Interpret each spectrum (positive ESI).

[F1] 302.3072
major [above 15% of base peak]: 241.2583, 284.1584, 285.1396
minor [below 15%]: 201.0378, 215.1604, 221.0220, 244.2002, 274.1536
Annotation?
The ion is C18H40NO2+. Much of the strong signal is not assigned to this ion. It comes off at 432 s.

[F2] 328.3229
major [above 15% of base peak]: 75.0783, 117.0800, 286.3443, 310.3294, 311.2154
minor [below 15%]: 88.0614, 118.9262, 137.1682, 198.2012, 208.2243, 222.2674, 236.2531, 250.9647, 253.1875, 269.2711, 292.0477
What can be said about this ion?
Tentative composition C20H42NO2+. Much of the strong signal is not assigned to this ion. It comes off at 447 s.

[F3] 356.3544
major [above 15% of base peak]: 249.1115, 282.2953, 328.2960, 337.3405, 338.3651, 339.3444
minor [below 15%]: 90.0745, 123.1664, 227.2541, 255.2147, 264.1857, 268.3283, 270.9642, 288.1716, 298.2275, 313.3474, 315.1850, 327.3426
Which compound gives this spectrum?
Tentative composition C22H46NO2+. Much of the strong signal is not assigned to this ion. It comes off at 442 s.

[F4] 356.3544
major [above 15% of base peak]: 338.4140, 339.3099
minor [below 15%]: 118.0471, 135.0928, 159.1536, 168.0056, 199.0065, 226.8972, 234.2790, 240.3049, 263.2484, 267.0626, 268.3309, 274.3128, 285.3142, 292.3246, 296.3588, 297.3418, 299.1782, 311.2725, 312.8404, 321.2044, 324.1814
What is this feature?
Tentative composition C22H46NO2+. Much of the strong signal is not assigned to this ion. It comes off at 432 s.

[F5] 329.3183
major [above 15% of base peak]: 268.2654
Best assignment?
The ion is C19H41N2O2+. This scan alone may not settle the call. Confidence 0.96. It comes off at 437 s.
Fragment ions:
- m/z 268.2654 C17H34NO+ (C2H7NO lost)
Ranked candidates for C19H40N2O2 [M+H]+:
- 0.25 N,N-dimethyl-3-(tetradecanoylamino)propan-1-amine oxide, CCCCCCCCCCCCCC(=O)NCCC[N+](C)(C)[O-]
- 0.75 not listed

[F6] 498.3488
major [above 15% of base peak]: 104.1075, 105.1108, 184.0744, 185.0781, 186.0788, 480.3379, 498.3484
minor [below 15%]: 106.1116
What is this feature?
The ion is C24H51NO7P+. Class: Glycerophospholipids. What was isolated is the M+2 isotope of that ion. Confidence 0.94. It comes off at 463 s.

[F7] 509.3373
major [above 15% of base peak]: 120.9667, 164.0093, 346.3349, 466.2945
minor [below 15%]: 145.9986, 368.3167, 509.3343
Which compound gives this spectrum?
Mass differences fit C2H8NO4P to 368.3167. Formula candidates: C29H46N2NaO4+ (79% of fragment height). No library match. It comes off at 472 s.

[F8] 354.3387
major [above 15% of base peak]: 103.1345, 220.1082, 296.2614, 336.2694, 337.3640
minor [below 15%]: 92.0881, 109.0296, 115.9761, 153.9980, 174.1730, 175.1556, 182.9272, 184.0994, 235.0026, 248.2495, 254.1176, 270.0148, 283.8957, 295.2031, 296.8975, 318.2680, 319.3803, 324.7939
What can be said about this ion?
Tentative composition C22H44NO2+. Much of the strong signal is not assigned to this ion. It comes off at 451 s.

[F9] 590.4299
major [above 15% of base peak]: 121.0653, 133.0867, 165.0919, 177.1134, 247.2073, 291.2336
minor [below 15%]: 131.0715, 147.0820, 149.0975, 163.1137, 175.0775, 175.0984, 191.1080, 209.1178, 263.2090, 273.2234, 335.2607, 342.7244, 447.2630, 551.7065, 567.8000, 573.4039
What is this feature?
[M+NH4]+ of C31H56O9; a weak lead is CCCCCCCCCc1ccc(OCCOCCOCCOCCOCCOCCOCCOCCO)cc1 or something close to it. Confidence 0.52. It comes off at 446 s.
Fragment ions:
- m/z 121.0653 C8H9O+
- m/z 131.0715 C6H11O3+
- m/z 147.0820 C10H11O+
- m/z 149.0975 C10H13O+
- m/z 163.1137 C11H15O+
- m/z 165.0919 C10H13O2+
- m/z 175.0984 C8H15O4+
- m/z 191.1080 C12H15O2+
- m/z 209.1178 C12H17O3+
- m/z 247.2073 C17H27O+
- m/z 273.2234 C19H29O+
- m/z 291.2336 C19H31O2+
- m/z 447.2630 C22H39O9+ (C9H21N lost)
Ranked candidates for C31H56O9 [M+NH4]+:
- 0.29 CCCCCCCCCc1ccc(OCCOCCOCCOCCOCCOCCOCCOCCO)cc1
- 0.04 CCC(C)CCC(CC)c1ccc(OCCOCCOCCOCCOCCOCCOCCOCCO)cc1
- 0.04 CCCCCCC(C)(C)c1ccc(OCCOCCOCCOCCOCCOCCOCCOCCO)cc1
- 0.03 CCCCC(CCCC)c1ccc(OCCOCCOCCOCCOCCOCCOCCOCCO)cc1
- 0.60 not listed

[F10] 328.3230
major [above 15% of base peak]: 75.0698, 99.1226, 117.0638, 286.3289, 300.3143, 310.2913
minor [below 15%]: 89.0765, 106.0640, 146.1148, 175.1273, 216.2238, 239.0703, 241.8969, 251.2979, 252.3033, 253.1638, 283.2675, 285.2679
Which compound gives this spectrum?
Tentative composition C20H42NO2+. Much of the strong signal is not assigned to this ion. It comes off at 438 s.

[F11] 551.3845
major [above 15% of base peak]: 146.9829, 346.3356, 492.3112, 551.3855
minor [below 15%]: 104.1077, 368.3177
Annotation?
Tentative composition C32H52N2NaO4+. Another ion of the same compound would help confirm this. Confidence 0.68. It comes off at 457 s.
Fragment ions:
- m/z 104.1077 C5H14NO+
- m/z 346.3356 C23H42N2+•
- m/z 368.3177 C22H42NO3+ (C10H10NNaO lost)
- m/z 492.3112 C29H43NNaO4+ (C3H9N lost)
- m/z 551.3855 C32H52N2NaO4+ (precursor)

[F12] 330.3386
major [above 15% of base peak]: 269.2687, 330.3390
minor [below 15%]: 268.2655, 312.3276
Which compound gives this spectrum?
The ion is C20H44NO2+. This scan alone may not settle the call. It comes off at 448 s.

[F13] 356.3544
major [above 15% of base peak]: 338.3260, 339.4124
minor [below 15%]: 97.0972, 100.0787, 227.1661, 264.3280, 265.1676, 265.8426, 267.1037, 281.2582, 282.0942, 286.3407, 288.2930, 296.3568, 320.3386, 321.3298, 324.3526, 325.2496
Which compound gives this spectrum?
Tentative composition C22H46NO2+. Much of the strong signal is not assigned to this ion. It comes off at 463 s.

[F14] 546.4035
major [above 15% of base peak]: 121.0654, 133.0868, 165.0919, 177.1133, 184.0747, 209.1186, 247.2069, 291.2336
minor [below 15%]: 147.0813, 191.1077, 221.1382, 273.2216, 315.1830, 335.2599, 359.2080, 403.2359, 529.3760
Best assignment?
[M+NH4]+ of C29H52O8; a weak lead is CCCCCCCCCc1ccc(OCCOCCOCCOCCOCCOCCOCCO)cc1 or something close to it. Confidence 0.51. It comes off at 438 s.
Fragment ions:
- m/z 121.0654 C8H9O+
- m/z 147.0813 C10H11O+
- m/z 165.0919 C10H13O2+
- m/z 184.0747 C9H12O4+•
- m/z 191.1077 C12H15O2+
- m/z 209.1186 C12H17O3+
- m/z 247.2069 C17H27O+
- m/z 291.2336 C19H31O2+
- m/z 359.2080 C18H31O7+ (C11H25NO lost)
- m/z 403.2359 C20H35O8+ (C9H21N lost)
- m/z 529.3760 C29H53O8+ (NH3 lost)
Ranked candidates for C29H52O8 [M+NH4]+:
- 0.21 CCCCCCCCCc1ccc(OCCOCCOCCOCCOCCOCCOCCO)cc1
- 0.17 CCCCCCC(C)(C)c1ccc(OCCOCCOCCOCCOCCOCCOCCO)cc1
- 0.62 not listed

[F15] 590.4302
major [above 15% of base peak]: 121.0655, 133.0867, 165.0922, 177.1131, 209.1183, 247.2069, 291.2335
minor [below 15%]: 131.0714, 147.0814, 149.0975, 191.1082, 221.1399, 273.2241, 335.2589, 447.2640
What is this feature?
[M+NH4]+ of C31H56O9; a weak lead is CCCCCCCCCc1ccc(OCCOCCOCCOCCOCCOCCOCCOCCO)cc1 or something close to it. Confidence 0.52. It comes off at 434 s.
Fragment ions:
- m/z 121.0655 C8H9O+
- m/z 131.0714 C6H11O3+
- m/z 147.0814 C10H11O+
- m/z 149.0975 C10H13O+
- m/z 165.0922 C10H13O2+
- m/z 191.1082 C12H15O2+
- m/z 209.1183 C12H17O3+
- m/z 247.2069 C17H27O+
- m/z 291.2335 C19H31O2+
Ranked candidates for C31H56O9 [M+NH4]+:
- 0.29 CCCCCCCCCc1ccc(OCCOCCOCCOCCOCCOCCOCCOCCO)cc1
- 0.04 CCC(C)CCC(CC)c1ccc(OCCOCCOCCOCCOCCOCCOCCOCCO)cc1
- 0.04 CCCCCCC(C)(C)c1ccc(OCCOCCOCCOCCOCCOCCOCCOCCO)cc1
- 0.03 CCCCC(CCCC)c1ccc(OCCOCCOCCOCCOCCOCCOCCOCCO)cc1
- 0.60 not listed

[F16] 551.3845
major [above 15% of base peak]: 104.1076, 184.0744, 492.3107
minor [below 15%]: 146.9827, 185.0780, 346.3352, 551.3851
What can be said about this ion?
Tentative composition C32H52N2NaO4+. Another ion of the same compound would help confirm this. Confidence 0.77. It comes off at 471 s.
Fragment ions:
- m/z 104.1076 C5H14NO+
- m/z 184.0744 C10H11NNaO+
- m/z 492.3107 C29H43NNaO4+ (C3H9N lost)
- m/z 551.3851 C32H52N2NaO4+ (precursor)

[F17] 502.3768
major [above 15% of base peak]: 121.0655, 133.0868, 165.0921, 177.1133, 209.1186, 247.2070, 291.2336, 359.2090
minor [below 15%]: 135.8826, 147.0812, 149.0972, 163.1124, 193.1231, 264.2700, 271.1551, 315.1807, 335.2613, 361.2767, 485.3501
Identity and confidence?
[M+NH4]+ of C27H48O7; a weak lead is CCCCCCCCCc1ccc(OCCOCCOCCOCCOCCOCCO)cc1 or something close to it. Class: Benzene and substituted derivatives. Confidence 0.52. It comes off at 429 s.
Fragment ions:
- m/z 121.0655 C8H9O+
- m/z 147.0812 C10H11O+
- m/z 149.0972 C10H13O+
- m/z 165.0921 C10H13O2+
- m/z 209.1186 C12H17O3+
- m/z 247.2070 C17H27O+
- m/z 264.2700 C18H34N+
- m/z 271.1551 C14H23O5+
- m/z 359.2090 C18H31O7+ (C9H21N lost)
- m/z 485.3501 C27H49O7+ (NH3 lost)
Ranked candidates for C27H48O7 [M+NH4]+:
- 0.37 CCCCCCCCCc1ccc(OCCOCCOCCOCCOCCOCCO)cc1
- 0.29 CCCCCCC(C)(C)c1ccc(OCCOCCOCCOCCOCCOCCO)cc1
- 0.04 CCC(C)CCC(CC)c1ccc(OCCOCCOCCOCCOCCOCCO)cc1
- 0.30 not listed

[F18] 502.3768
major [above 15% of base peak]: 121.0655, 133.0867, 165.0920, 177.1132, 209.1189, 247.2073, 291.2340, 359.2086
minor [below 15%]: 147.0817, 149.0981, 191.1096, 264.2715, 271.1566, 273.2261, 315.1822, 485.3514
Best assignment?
[M+NH4]+ of C27H48O7; a weak lead is CCCCCCCCCc1ccc(OCCOCCOCCOCCOCCOCCO)cc1 or something close to it. Class: Benzene and substituted derivatives. Confidence 0.52. It comes off at 439 s.
Fragment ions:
- m/z 121.0655 C8H9O+
- m/z 147.0817 C10H11O+
- m/z 165.0920 C10H13O2+
- m/z 209.1189 C12H17O3+
- m/z 247.2073 C17H27O+
- m/z 271.1566 C14H23O5+
- m/z 315.1822 C16H27O6+ (C11H25NO lost)
- m/z 359.2086 C18H31O7+ (C9H21N lost)
- m/z 485.3514 C27H49O7+ (NH3 lost)
Ranked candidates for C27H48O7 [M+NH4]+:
- 0.37 CCCCCCCCCc1ccc(OCCOCCOCCOCCOCCOCCO)cc1
- 0.29 CCCCCCC(C)(C)c1ccc(OCCOCCOCCOCCOCCOCCO)cc1
- 0.04 CCC(C)CCC(CC)c1ccc(OCCOCCOCCOCCOCCOCCO)cc1
- 0.30 not listed

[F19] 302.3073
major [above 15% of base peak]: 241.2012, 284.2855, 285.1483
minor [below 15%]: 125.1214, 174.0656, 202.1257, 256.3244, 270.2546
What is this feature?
Tentative composition C18H40NO2+. Much of the strong signal is not assigned to this ion. It comes off at 443 s.

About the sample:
Source: Homo sapiens
Instrument: LTQ Orbitrap Velos
Preparation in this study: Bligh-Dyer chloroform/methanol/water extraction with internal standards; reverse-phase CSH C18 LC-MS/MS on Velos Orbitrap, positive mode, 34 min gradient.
Material: cells
Time: 48 h
Treatment: viral protein NSP5 plasmid
Strain: HEK293T
Data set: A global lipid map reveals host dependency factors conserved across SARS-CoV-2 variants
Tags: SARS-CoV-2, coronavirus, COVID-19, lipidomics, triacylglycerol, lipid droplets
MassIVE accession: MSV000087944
